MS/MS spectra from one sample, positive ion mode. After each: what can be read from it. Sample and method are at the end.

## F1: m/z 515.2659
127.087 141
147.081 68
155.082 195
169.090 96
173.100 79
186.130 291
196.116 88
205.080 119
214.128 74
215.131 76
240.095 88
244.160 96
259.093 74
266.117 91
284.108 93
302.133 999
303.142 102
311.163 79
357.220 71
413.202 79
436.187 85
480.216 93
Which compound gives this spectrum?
Ion formula probably C27H39N4O4S+. This scan alone may not settle the call. Retention time: 1.8 min.
Peaks: 413.202: C22H29N4O2S+ | 311.163: C20H23O3+ | 302.133: C16H20N3OS+ | 259.093: C15H15O4+ | 240.095: C10H14N3O4+ | 214.128: C11H20NOS+ | 205.080: C11H13N2S+ | 196.116: C11H18NS+ | 186.130: C10H20NS+ | 173.100: C9H17OS+ | 155.082: C7H11N2O2+ | 147.081: C10H11O+ | 127.087: C6H11N2O+
Candidates for C27H38N4O4S [M+H]+, with the chance of each: Cc1ncsc1-c1ccc(CNC(=O)C2CCCN2C(=O)C(NC(=O)OC(C)(C)C)C(C)(C)C)cc1 0.24 | other 0.76

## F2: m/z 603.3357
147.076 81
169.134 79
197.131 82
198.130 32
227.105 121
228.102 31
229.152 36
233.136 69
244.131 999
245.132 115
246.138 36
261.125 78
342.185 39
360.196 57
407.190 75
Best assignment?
Ion formula probably C26H47N6O10+. This ion alone may not settle the call. Retention time: 2.1 min.
Peaks: 360.196: C12H30N3O9+ | 169.134: C9H17N2O+ | 147.076: C5H11N2O3+

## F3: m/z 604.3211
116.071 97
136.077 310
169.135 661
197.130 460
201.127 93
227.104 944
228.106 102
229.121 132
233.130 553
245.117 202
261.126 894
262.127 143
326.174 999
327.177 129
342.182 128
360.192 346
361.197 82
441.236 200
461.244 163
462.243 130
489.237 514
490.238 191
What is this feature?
[M+H]+ of C29H42N6O8; probably CC(C)C(N)C(=O)N1CCCC1C(=O)NC(Cc1ccc(O)cc1)C(=O)N1CCCC1C(=O)NC(CCC(N)=O)C(=O)O or a near isomer. Class: Polypeptides. What was isolated is the M+1 isotope of that ion. Retention time: 2.3 min.

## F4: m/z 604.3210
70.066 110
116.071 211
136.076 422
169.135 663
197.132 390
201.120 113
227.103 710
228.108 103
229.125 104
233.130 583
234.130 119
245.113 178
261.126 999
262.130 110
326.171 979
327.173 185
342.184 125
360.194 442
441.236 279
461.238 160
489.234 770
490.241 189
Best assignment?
[M+H]+ of C29H42N6O8; probably CC(C)C(N)C(=O)N1CCCC1C(=O)NC(Cc1ccc(O)cc1)C(=O)N1CCCC1C(=O)NC(CCC(N)=O)C(=O)O or a near isomer. Class: Polypeptides. What was isolated is the M+1 isotope of that ion. Retention time: 2.3 min.

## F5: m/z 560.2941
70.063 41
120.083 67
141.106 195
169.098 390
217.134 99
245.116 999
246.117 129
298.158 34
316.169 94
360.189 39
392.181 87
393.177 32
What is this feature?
Ion C24H42N5O10+, likely [M+H]+ of C24H41N5O10; structure open. This scan alone may not settle the call. Retention time: 2.4 min.
Peaks: 392.181: C14H26N5O8+ | 316.169: C10H26N3O8+ | 217.134: C13H17N2O+ | 169.098: C8H13N2O2+
Candidates for C24H41N5O10 [M+H]+, with the chance of each: CCC(C)C(NC(=O)C(CCC(=O)O)NC(=O)C(N)C(C)O)C(=O)N1CCCC1C(=O)NC(C(=O)O)C(C)O (in silico) 0.09 | CC(C)CC(NC(=O)C(CCC(=O)O)NC(=O)C(N)C(C)O)C(=O)N1CCCC1C(=O)NC(C(=O)O)C(C)O (in silico) 0.05 | other 0.86

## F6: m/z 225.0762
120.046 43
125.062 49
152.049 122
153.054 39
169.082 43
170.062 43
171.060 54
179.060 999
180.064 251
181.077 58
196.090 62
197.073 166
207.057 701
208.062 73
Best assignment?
Ion formula probably C12H9N4O+. Retention time: 2.7 min.

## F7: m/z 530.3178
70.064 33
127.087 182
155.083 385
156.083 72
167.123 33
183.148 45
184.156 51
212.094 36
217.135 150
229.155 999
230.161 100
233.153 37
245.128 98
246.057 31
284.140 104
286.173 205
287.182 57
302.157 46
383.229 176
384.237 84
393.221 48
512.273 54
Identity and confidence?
Ion formula probably C23H48NO12+. This spectrum alone may not be enough to confirm it. Some main peaks are unassigned, so the spectrum may be mixed. Retention time: 2.7 min.

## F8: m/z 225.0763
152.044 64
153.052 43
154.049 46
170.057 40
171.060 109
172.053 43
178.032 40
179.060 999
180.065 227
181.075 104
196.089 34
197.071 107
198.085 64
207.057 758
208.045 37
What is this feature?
Ion formula probably C12H9N4O+. Retention time: 2.8 min.

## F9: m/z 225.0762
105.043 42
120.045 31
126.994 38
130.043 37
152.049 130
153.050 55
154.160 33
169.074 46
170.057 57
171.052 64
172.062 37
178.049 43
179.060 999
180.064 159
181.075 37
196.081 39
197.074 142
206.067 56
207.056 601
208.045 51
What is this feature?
Ion formula probably C12H9N4O+. Retention time: 2.8 min.

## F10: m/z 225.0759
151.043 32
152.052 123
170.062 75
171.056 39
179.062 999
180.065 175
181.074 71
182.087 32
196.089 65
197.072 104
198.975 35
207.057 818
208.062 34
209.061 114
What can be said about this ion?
Ion formula probably C12H9N4O+. Some main peaks are unassigned, so the spectrum may be mixed. Retention time: 2.9 min.

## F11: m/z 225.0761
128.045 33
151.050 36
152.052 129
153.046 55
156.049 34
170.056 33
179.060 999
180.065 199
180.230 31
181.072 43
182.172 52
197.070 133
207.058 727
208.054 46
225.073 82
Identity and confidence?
Ion formula probably C12H9N4O+. Retention time: 3.0 min.

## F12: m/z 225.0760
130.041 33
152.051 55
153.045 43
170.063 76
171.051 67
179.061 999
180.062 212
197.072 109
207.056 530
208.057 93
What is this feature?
Ion formula probably C12H9N4O+. Retention time: 3.3 min.

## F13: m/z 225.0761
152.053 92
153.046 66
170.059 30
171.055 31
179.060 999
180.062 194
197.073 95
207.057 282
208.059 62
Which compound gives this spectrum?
Ion formula probably C12H9N4O+. Retention time: 3.4 min.

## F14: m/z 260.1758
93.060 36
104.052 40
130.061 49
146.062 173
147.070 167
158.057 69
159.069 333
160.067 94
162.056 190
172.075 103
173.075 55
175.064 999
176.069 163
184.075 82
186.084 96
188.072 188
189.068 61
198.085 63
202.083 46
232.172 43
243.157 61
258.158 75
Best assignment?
Likely calcium adduct ion: CaC15H26N+. Retention time: 3.5 min.

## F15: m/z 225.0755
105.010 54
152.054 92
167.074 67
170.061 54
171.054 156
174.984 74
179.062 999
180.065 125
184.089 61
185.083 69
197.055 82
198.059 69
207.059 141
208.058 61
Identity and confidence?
Ion formula probably C12H9N4O+. Retention time: 3.5 min.

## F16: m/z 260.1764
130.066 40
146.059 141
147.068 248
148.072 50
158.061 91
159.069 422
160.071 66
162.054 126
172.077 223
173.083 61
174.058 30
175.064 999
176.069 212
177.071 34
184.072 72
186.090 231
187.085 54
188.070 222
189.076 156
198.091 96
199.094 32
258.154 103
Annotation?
Likely calcium adduct ion: CaC15H26N+. Retention time: 3.8 min.

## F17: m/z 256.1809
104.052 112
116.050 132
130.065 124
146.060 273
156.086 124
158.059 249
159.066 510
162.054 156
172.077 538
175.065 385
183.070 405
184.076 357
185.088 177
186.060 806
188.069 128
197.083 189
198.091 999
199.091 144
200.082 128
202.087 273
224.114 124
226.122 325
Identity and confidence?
Likely calcium adduct ion: CaC12H28N2O+. This scan alone may not settle the call. Retention time: 3.9 min.

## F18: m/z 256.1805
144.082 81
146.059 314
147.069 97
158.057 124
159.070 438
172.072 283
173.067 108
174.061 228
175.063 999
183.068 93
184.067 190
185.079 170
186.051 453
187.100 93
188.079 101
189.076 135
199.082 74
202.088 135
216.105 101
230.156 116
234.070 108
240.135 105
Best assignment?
Likely calcium adduct ion: CaC12H28N2O+. Retention time: 4.0 min.

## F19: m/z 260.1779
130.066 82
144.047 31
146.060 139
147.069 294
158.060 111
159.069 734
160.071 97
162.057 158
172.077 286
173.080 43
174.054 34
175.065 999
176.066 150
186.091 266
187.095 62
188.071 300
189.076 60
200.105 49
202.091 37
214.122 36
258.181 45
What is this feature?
Ion formula probably C15H22N3O+. This spectrum alone may not be enough to confirm it. Retention time: 4.0 min.
Peaks: 200.105: C13H14NO+ | 186.091: C12H12NO+ | 172.077: C11H10NO+ | 158.060: C10H8NO+ | 146.060: C9H8NO+ | 130.066: C9H8N+
Candidates for C15H21N3O [M+H]+, with the chance of each: NC(=O)CCCCCCCc1nc2ccccc2[nH]1 (in silico) 0.10 | other 0.90

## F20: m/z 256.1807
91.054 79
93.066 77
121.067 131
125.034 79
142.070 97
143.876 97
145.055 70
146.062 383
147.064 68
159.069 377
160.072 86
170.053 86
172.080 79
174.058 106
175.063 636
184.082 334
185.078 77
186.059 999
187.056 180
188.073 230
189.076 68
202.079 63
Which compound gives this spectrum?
Likely calcium adduct ion: CaC12H28N2O+. Retention time: 4.0 min.

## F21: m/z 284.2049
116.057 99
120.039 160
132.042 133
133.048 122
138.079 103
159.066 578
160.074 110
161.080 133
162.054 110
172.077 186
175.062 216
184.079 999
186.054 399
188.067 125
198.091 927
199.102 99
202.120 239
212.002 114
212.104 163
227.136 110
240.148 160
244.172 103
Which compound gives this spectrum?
Ion formula C19H26NO+; adduct and structure open. This scan alone may not settle the call. Some main peaks are unassigned, so the spectrum may be mixed. Retention time: 4.1 min.

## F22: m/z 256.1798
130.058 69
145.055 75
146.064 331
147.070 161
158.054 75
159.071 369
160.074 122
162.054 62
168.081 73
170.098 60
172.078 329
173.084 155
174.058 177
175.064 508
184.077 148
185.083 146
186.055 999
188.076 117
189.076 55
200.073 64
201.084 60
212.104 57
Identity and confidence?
Likely calcium adduct ion: CaC12H28N2O+. This scan alone may not settle the call. Retention time: 4.1 min.

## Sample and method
Organism or sample type: Pseudomonas aeruginosa
Acquired on: microTOF LC
Sample: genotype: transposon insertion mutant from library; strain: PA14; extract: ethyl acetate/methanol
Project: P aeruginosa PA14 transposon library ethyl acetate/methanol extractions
Tags: proteomics
Accession: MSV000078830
